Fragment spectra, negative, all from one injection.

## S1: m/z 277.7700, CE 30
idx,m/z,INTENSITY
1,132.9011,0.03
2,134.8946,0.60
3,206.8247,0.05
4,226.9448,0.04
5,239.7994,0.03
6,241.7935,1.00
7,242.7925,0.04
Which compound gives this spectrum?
Likely inorganic or metal-containing ion. It comes off at 309 s.

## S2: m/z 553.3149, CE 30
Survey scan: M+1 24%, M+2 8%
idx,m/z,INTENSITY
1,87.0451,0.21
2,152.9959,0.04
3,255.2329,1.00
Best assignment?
Main product ions: 255.2329 C16H31O2-, 87.0451 C4H7O2-. Tentative composition C26H50O10P-. It comes off at 310 s.

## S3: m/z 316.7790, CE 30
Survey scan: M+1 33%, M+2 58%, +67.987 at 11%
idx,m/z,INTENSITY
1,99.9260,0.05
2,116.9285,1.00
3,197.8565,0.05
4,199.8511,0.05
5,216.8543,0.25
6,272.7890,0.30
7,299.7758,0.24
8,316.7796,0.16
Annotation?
Likely inorganic or metal-containing ion. It comes off at 311 s.

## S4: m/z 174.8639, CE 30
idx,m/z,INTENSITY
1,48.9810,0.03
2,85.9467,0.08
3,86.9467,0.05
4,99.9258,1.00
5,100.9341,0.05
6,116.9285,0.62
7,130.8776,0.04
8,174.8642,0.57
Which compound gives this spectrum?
Likely inorganic or metal-containing ion. It comes off at 308 s.

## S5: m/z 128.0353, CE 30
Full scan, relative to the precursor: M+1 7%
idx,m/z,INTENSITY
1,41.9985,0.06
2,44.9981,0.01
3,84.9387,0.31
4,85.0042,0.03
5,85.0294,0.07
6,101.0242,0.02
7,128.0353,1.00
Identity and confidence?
Losses from the precursor: HNCO to 85.0294. Assigned ions: 85.0294 C4H5O2-, 41.9985 CNO-. The ion is C5H6NO3-. It comes off at 312 s.

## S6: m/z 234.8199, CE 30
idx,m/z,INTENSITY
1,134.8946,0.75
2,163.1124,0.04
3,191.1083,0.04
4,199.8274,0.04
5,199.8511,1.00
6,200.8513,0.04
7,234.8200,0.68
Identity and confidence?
Likely inorganic or metal-containing ion. It comes off at 312 s.

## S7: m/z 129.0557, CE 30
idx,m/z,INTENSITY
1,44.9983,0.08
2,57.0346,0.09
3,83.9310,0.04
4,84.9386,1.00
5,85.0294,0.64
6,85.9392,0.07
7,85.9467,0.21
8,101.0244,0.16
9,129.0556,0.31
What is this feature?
Peaks explained: 101.0244 C4H5O3-, 85.0294 C4H5O2-, 57.0346 C3H5O-. The ion is C6H9O3-. The spectrum may be mixed. It comes off at 307 s.

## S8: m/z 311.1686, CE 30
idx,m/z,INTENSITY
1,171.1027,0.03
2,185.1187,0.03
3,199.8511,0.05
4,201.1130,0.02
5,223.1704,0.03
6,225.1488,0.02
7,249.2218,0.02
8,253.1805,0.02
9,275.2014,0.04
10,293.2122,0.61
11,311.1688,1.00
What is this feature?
Tentative composition C17H27O3S-. This spectrum alone may not be enough to confirm it. The spectrum may be mixed. It comes off at 309 s.

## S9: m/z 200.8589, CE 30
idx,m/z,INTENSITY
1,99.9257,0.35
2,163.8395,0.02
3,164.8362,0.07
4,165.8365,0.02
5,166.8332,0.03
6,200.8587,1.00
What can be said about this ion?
Likely inorganic or metal-containing ion. It comes off at 312 s.

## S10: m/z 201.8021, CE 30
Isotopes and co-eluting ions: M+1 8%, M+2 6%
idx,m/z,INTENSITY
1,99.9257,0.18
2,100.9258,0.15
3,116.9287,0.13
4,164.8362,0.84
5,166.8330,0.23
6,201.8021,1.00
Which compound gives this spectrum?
Likely inorganic or metal-containing ion. It comes off at 309 s.

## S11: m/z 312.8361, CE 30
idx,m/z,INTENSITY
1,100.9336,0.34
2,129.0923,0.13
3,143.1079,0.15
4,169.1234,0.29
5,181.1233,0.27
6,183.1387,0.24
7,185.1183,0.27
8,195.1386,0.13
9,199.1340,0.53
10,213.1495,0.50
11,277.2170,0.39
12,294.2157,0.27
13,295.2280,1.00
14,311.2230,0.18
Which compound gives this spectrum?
Likely inorganic or metal-containing ion. A better scan would help confirm this. The spectrum may be mixed. It comes off at 311 s.

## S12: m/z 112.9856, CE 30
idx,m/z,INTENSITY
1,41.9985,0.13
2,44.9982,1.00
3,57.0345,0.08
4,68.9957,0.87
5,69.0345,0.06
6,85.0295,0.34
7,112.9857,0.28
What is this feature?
Losses from the precursor: CO2 to 68.9957. The ion is C2F3O2-. It comes off at 308 s.

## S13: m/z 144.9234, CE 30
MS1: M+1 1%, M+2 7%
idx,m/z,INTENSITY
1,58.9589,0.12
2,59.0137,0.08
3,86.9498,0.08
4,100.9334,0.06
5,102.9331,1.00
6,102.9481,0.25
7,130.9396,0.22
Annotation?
Likely inorganic or metal-containing ion. It comes off at 311 s.

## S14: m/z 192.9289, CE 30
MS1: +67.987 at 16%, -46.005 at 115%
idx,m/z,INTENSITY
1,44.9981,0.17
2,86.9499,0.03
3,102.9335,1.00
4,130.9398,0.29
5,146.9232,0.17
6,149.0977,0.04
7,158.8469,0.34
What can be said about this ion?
Likely inorganic or metal-containing ion. It comes off at 310 s.

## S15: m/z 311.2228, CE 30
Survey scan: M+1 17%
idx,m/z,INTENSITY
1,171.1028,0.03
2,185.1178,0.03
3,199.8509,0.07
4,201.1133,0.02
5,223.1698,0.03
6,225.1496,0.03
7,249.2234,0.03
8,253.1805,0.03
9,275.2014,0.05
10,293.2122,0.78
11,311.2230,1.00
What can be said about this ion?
Losses from the precursor: H2O to 293.2122. C18H31O4-; most likely C18H32O4 as [M-H]-. No structure assigned. A better scan would help confirm this. It comes off at 309 s.
Structure candidates for C18H32O4 [M-H]-, most likely first: CCC(O)C=CC1CCC(O)C1CCCCCCCC(=O)O (0.18) | something else (0.82)

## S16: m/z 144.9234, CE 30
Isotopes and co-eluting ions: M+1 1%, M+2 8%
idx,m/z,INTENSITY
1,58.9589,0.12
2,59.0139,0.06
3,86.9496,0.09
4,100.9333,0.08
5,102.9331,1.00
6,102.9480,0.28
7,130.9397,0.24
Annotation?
Likely inorganic or metal-containing ion. It comes off at 310 s.

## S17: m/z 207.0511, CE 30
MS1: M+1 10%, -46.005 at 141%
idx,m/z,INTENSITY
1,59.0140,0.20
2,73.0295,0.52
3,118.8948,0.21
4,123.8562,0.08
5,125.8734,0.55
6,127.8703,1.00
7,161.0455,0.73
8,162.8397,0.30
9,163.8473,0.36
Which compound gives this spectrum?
Losses from the precursor: CH2O2 to 161.0455. Main product ions: 161.0455 C6H9O5-, 73.0295 C3H5O2-. The ion is C7H11O7-. Some main peaks are unassigned, so the spectrum may be mixed. It comes off at 308 s.

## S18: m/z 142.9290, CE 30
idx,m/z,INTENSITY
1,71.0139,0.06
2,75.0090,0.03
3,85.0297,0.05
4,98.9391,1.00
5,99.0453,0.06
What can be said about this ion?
Likely inorganic or metal-containing ion. It comes off at 310 s.

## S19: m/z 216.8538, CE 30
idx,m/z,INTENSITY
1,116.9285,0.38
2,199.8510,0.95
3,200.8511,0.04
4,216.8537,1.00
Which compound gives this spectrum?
Likely inorganic or metal-containing ion. It comes off at 311 s.

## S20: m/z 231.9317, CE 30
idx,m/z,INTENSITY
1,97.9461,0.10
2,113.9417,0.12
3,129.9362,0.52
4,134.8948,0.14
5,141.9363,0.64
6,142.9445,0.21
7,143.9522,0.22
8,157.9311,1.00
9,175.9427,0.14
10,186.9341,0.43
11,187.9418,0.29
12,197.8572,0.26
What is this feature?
Likely inorganic or metal-containing ion. It comes off at 309 s.

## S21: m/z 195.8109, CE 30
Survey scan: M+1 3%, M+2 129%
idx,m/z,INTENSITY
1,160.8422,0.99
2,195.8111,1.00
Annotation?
Likely inorganic or metal-containing ion. A better scan would help confirm this. It comes off at 306 s.

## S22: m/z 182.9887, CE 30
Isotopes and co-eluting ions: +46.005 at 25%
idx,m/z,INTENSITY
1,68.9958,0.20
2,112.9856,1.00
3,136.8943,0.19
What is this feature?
Likely inorganic or metal-containing ion. It comes off at 307 s.

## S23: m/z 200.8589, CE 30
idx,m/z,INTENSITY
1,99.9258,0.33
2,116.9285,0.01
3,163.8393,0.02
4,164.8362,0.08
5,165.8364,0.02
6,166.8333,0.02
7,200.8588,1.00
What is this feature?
Likely inorganic or metal-containing ion. It comes off at 308 s.

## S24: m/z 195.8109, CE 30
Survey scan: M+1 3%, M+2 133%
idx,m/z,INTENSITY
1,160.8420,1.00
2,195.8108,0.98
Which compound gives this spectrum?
Likely inorganic or metal-containing ion. It comes off at 311 s.

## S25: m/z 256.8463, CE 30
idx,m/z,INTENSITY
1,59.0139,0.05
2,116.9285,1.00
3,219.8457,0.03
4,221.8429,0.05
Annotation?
Likely inorganic or metal-containing ion. It comes off at 310 s.

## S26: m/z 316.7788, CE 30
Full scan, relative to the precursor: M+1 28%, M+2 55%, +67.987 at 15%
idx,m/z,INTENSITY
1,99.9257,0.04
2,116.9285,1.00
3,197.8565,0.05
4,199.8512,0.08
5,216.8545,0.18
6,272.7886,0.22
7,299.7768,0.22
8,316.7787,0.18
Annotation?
Likely inorganic or metal-containing ion. It comes off at 307 s.

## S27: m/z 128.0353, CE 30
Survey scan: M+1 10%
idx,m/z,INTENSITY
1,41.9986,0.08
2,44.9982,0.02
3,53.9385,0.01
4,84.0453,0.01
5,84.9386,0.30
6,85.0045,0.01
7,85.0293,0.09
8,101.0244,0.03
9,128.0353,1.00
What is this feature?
Losses from the precursor: HNCO to 85.0293. Main product ions: 101.0244 C4H5O3-, 85.0293 C4H5O2-, 41.9986 CNO-. The ion is C5H6NO3-. It comes off at 308 s.

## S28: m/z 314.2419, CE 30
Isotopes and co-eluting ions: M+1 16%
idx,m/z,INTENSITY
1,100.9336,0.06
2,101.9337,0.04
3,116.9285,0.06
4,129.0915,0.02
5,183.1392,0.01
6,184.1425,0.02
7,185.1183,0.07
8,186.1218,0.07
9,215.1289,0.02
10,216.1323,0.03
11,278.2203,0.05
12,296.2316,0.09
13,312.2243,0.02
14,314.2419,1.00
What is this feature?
Losses from the precursor: H2O to 296.2316, 2 H2O to 278.2203. The ion is C18H33O4-. The selected precursor is its M+1 isotope peak. It comes off at 309 s.

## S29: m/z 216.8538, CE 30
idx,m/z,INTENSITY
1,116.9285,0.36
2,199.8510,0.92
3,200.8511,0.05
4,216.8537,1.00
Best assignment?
Likely inorganic or metal-containing ion. It comes off at 307 s.

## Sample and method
Organism: Lacticaseibacillus casei
Mass spectrometer: Thermo Orbitrap Exploris 120
Treatment: hydrogen peroxide oxidative stress
Material: bacterial cells
Method: negative ion mode, reversed phase
Time: 2 hours
Dose: 1.5 mM
Medium: MRS
Genotype: evolved strain
Project: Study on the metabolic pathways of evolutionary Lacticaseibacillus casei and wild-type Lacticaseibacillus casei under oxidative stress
